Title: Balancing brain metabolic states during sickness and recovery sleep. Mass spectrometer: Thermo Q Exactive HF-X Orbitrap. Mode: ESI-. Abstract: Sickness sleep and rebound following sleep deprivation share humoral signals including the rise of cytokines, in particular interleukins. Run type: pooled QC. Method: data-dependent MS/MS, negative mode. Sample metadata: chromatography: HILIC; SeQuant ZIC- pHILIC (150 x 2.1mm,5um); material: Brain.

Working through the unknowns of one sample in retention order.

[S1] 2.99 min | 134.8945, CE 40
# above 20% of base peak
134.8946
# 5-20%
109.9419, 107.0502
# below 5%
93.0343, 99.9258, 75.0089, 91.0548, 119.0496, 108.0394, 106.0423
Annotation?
No confident formula. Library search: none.

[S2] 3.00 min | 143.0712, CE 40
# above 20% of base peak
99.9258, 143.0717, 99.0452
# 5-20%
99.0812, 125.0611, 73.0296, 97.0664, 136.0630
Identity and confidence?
Composition C7H11O3-; not identified further. The spectrum may be mixed.

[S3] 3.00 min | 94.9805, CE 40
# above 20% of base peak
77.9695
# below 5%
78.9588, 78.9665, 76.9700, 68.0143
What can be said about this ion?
Tentative composition CH3O3S-. This spectrum alone may not be enough to confirm it. Much of the strong signal is not assigned to this ion.

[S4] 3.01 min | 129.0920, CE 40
# above 20% of base peak
129.0920 [precursor]
# 5-20%
88.0402, 57.0342 [C3H5O- (C4H8O lost)], 67.0188 [C4H3O- (C3H10O lost)], 85.0293 [C4H5O2- (C3H8 lost)]
# below 5%
101.0235, 55.0186 [C3H3O- (C4H10O lost)], 83.0137
What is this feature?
Likely formula C7H14O2 ([M-H]-, ion C7H13O2-). Class: Fatty Acyls. (p = 0.96) The spectrum may be mixed.

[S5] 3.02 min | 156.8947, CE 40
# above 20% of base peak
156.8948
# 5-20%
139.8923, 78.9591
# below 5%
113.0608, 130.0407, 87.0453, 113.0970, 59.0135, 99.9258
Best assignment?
Likely inorganic or metal-containing ion. A better scan would help confirm this. (p = 0.77) The spectrum may be mixed.

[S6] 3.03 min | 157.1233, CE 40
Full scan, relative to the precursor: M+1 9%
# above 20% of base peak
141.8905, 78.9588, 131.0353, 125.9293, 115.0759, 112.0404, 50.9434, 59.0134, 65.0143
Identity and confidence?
Likely formula C9H18O2 ([M-H]-, ion C9H17O2-). Much of the strong signal is not assigned to this ion.

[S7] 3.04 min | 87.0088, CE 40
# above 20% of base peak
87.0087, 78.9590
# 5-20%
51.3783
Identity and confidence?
Composition C3H3O3-; not identified further. A better scan would help confirm this. The spectrum may be mixed.

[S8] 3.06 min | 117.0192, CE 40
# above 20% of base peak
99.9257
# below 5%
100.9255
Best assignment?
Composition C4H5O4-; not identified further. The spectrum may be mixed.

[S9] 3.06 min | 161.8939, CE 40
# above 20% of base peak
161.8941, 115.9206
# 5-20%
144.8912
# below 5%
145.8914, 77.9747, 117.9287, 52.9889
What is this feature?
Likely inorganic or metal-containing ion. (p = 0.80)

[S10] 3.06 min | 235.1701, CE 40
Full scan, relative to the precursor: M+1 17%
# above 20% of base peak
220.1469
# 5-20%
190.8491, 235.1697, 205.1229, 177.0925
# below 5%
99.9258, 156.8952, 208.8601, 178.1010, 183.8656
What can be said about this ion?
Formula candidates: C15H23O2- (score 0.82, explains 41%). If right, neutral C15H24O2, [M-H]-. If C15H23O2-: fragment formulas: 205.1229 C13H17O2-, 177.0925 C11H13O2-. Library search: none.

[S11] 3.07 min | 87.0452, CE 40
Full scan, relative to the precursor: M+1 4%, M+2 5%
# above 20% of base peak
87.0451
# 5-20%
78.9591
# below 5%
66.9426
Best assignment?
Composition C4H7O2-; not identified further. This ion alone may not settle the call.

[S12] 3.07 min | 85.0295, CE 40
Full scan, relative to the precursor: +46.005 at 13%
# above 20% of base peak
85.0294 [precursor]
# 5-20%
55.0185 [C3H3O- (CH2O lost)], 68.9560, 57.0342 [C3H5O- (CO lost)]
# below 5%
67.0351
What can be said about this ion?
Likely formula C4H6O2 ([M-H]-, ion C4H5O2-). A better scan would help confirm this. (p = 0.92).
Possible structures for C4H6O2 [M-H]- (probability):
Methacrylic acid, C=C(C)C(=O)O (31%)
1,4-Butynediol, OCC#CCO (15%)
Crotonic acid, CC=CC(=O)O (11%)
buta-2,3-diene-1,2-diol, C=C=C(O)CO (6%)
Cyclopropane carboxylic acid, O=C(O)C1CC1 (4%)
something else (33%)

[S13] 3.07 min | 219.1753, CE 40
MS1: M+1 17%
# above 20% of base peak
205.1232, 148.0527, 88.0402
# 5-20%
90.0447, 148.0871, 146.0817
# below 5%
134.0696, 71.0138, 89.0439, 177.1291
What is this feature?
Tentative composition C15H23O-. A better scan would help confirm this. Much of the strong signal is not assigned to this ion.

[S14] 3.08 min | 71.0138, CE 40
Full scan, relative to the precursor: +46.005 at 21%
# above 20% of base peak
71.0138 [precursor]
# 5-20%
53.0030 [C3HO- (H2O lost)]
# below 5%
68.9983
What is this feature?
Likely formula C3H4O2 ([M-H]-, ion C3H3O2-). (p = 0.99).
Possible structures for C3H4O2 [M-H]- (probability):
Acrylic acid, C=CC(=O)O (13%)
Malondialdehyde, O=CCC=O (11%)
2-Hydroxyprop-2-enal, C=C(O)C=O (9%)
cycloprop-2-ene-1,2-diol, OC1=CC1O (7%)
3-methylideneoxiran-2-ol, C=C1OC1O (5%)
something else (55%)

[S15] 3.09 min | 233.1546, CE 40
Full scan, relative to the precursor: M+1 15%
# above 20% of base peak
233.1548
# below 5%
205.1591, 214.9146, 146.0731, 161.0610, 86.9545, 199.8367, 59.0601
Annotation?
Composition C15H21O2-; not identified further.

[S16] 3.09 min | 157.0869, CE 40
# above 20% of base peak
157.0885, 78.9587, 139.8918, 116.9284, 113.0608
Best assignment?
Tentative composition C8H13O3-. The spectrum may be mixed.

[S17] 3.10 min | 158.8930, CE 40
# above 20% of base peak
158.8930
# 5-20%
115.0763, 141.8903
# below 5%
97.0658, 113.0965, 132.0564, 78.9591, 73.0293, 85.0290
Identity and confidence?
No confident formula. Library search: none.

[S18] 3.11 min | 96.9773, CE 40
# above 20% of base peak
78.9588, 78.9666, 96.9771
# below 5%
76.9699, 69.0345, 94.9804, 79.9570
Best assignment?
Likely inorganic or metal-containing ion. (p = 0.80) The spectrum may be mixed.

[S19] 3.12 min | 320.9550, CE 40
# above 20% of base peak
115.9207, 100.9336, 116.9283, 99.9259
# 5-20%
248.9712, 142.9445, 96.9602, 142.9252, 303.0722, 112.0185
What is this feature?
Likely inorganic or metal-containing ion. (p = 0.80)

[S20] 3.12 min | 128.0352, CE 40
# above 20% of base peak
128.0353 [precursor]
# 5-20%
57.0343 [C3H5O- (C2HNO2 lost)], 55.9822
What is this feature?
Composition C5H6NO3-; not identified further. Class: Carboxylic acids and derivatives. A better scan would help confirm this. (p = 0.98)

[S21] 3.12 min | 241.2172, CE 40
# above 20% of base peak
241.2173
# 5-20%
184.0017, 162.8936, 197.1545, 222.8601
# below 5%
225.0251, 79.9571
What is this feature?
Likely formula C15H30O2 ([M-H]-, ion C15H29O2-). The spectrum may be mixed.

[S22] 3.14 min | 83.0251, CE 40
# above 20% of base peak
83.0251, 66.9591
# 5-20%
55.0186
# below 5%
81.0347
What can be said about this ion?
Likely formula C3H4N2O ([M-H]-, ion C3H3N2O-).

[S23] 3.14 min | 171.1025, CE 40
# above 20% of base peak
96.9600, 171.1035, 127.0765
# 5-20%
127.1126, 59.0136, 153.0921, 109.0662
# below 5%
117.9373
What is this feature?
Tentative composition C9H15O3-. The spectrum may be mixed.

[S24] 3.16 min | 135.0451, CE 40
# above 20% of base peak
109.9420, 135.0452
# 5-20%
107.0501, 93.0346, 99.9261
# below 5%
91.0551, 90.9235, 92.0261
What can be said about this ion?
Composition C8H7O2-; not identified further. The spectrum may be mixed.

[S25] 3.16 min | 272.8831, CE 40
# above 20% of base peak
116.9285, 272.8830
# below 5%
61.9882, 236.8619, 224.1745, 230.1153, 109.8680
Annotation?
Likely inorganic or metal-containing ion. (p = 0.65)

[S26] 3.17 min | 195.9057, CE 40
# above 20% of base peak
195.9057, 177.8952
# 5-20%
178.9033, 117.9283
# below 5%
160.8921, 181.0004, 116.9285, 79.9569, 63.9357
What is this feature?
Likely inorganic or metal-containing ion. (p = 0.80)

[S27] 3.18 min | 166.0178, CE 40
# above 20% of base peak
79.9573, 166.0182 [precursor]
# 5-20%
80.9651 [HO3S- (C4H7NO lost)], 106.9809 [C2H3O3S- (C2H5NO lost)]
# below 5%
124.0075, 68.9957, 102.0560, 100.0404
Best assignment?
[M-H]- of C4H9NO4S, probably N-Acetyltaurine, CC(=O)NCCS(=O)(=O)O. Class: Organic sulfonic acids and derivatives. (p = 0.72) The spectrum may be mixed.
Possible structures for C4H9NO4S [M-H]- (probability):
N-Acetyltaurine, CC(=O)NCCS(=O)(=O)O (72%)
something else (28%)

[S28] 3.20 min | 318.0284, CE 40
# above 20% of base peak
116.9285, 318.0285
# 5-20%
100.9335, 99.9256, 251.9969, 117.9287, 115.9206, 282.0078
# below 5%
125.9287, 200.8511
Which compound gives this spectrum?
Likely inorganic or metal-containing ion. (p = 0.80)

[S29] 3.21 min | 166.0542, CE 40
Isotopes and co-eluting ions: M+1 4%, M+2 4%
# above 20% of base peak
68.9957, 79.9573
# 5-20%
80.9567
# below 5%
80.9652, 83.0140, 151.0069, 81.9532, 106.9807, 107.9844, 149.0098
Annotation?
Tentative composition C5H12NO3S-. A better scan would help confirm this. Much of the strong signal is not assigned to this ion.

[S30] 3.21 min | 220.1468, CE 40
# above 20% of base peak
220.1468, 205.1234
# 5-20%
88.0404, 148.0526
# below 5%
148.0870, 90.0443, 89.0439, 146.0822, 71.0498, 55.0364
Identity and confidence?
No confident formula. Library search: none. The spectrum may be mixed.
